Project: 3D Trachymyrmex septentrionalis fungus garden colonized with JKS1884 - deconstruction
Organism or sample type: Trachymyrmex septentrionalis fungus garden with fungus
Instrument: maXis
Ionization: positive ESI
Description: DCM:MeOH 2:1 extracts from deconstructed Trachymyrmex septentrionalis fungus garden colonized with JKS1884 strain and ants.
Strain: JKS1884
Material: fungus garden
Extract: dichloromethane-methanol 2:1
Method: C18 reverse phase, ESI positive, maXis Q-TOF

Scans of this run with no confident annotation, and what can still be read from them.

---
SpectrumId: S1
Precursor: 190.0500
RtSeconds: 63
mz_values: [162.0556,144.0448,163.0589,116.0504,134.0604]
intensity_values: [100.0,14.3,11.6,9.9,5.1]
annotation: ["C9H8NO2+ loss of CO","C9H6NO+ loss of CH2O2",null,"C8H6N+ loss of C2H2O3","C8H8NO+ loss of C2O2"]
Result: Likely Kynurenic acid, O=C(O)c1cc(=O)c2ccccc2[nH]1 (C10H7NO3, [M+H]+). Likely class: Quinolines and derivatives. Estimated probability 0.80.
Ranked candidates for C10H7NO3 [M+H]+: 0.80 Kynurenic acid, O=C(O)c1cc(=O)c2ccccc2[nH]1 | 0.05 8-hydroxy-2-quinolinecarboxylic acid, O=C(O)c1ccc2cccc(O)c2n1 | 0.15 none of these

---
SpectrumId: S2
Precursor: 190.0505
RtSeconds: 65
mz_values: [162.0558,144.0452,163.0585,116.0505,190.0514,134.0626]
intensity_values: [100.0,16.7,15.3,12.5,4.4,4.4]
annotation: ["C9H8NO2+ loss of CO","C9H6NO+ loss of CH2O2",null,"C8H6N+ loss of C2H2O3","precursor",null]
Result: Likely Kynurenic acid, O=C(O)c1cc(=O)c2ccccc2[nH]1 (C10H7NO3, [M+H]+). Estimated probability 0.80.
Ranked candidates for C10H7NO3 [M+H]+: 0.80 Kynurenic acid, O=C(O)c1cc(=O)c2ccccc2[nH]1 | 0.05 8-hydroxy-2-quinolinecarboxylic acid, O=C(O)c1ccc2cccc(O)c2n1 | 0.15 none of these

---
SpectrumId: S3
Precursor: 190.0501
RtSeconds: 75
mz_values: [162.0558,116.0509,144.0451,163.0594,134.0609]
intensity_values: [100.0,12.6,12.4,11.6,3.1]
annotation: ["C9H8NO2+ loss of CO",null,"C9H6NO+ loss of CH2O2",null,null]
Result: Likely Kynurenic acid, O=C(O)c1cc(=O)c2ccccc2[nH]1 (C10H7NO3, [M+H]+). Estimated probability 0.80.
Ranked candidates for C10H7NO3 [M+H]+: 0.80 Kynurenic acid, O=C(O)c1cc(=O)c2ccccc2[nH]1 | 0.05 8-hydroxy-2-quinolinecarboxylic acid, O=C(O)c1ccc2cccc(O)c2n1 | 0.15 none of these

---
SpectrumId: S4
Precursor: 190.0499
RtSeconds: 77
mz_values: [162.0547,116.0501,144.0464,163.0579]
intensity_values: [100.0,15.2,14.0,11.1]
annotation: ["C9H8NO2+ loss of CO","C8H6N+ loss of C2H2O3",null,null]
Result: Likely Kynurenic acid, O=C(O)c1cc(=O)c2ccccc2[nH]1 (C10H7NO3, [M+H]+). Likely class: Quinolines and derivatives. Estimated probability 0.80.
Ranked candidates for C10H7NO3 [M+H]+: 0.80 Kynurenic acid, O=C(O)c1cc(=O)c2ccccc2[nH]1 | 0.05 8-hydroxy-2-quinolinecarboxylic acid, O=C(O)c1ccc2cccc(O)c2n1 | 0.15 none of these

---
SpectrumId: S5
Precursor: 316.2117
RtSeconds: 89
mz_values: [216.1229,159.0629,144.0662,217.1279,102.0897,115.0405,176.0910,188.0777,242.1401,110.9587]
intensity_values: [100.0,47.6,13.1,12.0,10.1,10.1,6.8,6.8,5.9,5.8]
annotation: ["C10H18NO4+",null,"C6H10NO3+",null,null,null,null,null,"C12H20NO4+ loss of C4H10O",null]
Result: Ion C16H30NO5+, likely [M+H]+ of C16H29NO5; structure open. This scan alone may not settle the call. Estimated probability 0.77.
Ranked candidates for C16H29NO5 [M+H]+: 0.28 COC(=O)CCC(=O)OCCN1C(C)(C)CC(O)CC1(C)C | 0.13 C=C(CC(=O)OC)OOCCN1C(C)(C)CC(O)CC1(C)C | 0.59 none of these

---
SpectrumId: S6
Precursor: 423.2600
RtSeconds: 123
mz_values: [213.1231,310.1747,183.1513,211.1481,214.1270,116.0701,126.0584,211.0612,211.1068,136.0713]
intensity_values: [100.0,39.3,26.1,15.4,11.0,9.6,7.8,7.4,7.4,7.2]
annotation: ["C10H17N2O3+",null,null,"C16H19+",null,"C5H10NO2+",null,null,null,"C3H10N3O3+"]
Result: Ion C21H35N4O5+, likely [M+H]+ of C21H34N4O5; structure open. Likely class: Polypeptides. This scan alone may not settle the call. Estimated probability 0.93.
Ranked candidates for C21H34N4O5 [M+H]+: 0.11 CC(C)CC(N)C(=O)N1CCCC1C(=O)N1CCCC1C(=O)N1CCCC1C(=O)O (in silico) | 0.08 CCC(C)C(N)C(=O)N1CCCC1C(=O)N1CCCC1C(=O)N1CCCC1C(=O)O (in silico) | 0.81 none of these

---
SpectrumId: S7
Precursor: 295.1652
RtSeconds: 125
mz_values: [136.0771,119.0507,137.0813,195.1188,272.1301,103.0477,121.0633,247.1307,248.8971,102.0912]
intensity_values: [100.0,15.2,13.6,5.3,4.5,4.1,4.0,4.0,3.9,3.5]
annotation: ["C8H10NO+",null,null,null,null,null,null,null,null,null]
Result: Ion C15H23N2O4+, likely [M+H]+ of C15H22N2O4; structure open. Likely class: Carboxylic acids and derivatives. This scan alone may not settle the call. Estimated probability 0.90.

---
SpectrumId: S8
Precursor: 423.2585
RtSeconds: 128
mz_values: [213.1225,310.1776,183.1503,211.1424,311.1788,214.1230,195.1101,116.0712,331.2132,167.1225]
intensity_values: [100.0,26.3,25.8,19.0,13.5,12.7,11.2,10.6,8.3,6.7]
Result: Ion formula C21H35N4O5+; adduct and structure open. This scan alone may not settle the call.
